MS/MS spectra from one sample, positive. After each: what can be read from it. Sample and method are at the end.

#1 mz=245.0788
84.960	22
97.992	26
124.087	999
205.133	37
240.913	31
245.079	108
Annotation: The ion is C12H14NaO4+. Another ion of the same compound would help confirm this. Observed at 4.4 min.

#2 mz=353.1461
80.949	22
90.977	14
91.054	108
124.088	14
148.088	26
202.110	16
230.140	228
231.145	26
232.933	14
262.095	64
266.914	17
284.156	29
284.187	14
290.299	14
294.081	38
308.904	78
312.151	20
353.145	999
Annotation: By mass alone: 91.054 C7H7+. Possible markers: 91.054 (benzyl or tropylium). Formula: undetermined. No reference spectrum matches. Observed at 4.1 min.

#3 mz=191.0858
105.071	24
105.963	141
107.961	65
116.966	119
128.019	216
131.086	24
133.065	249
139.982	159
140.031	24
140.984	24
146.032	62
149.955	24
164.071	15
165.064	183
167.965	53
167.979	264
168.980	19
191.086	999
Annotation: Best ion formula, uncertain: C15H11+. Possibly formed in the source. Some main peaks are unassigned, so the spectrum may be mixed. Observed at 3.7 min.

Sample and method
Species: Zea mays
MS platform: Q-Exactive
Preparation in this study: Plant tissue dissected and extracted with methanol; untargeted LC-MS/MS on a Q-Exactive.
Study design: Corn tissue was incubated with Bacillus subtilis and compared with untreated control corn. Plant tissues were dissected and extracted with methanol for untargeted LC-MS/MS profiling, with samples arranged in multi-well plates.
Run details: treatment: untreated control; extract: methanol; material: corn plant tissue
Dataset: Corn-Bacillus Interaction V
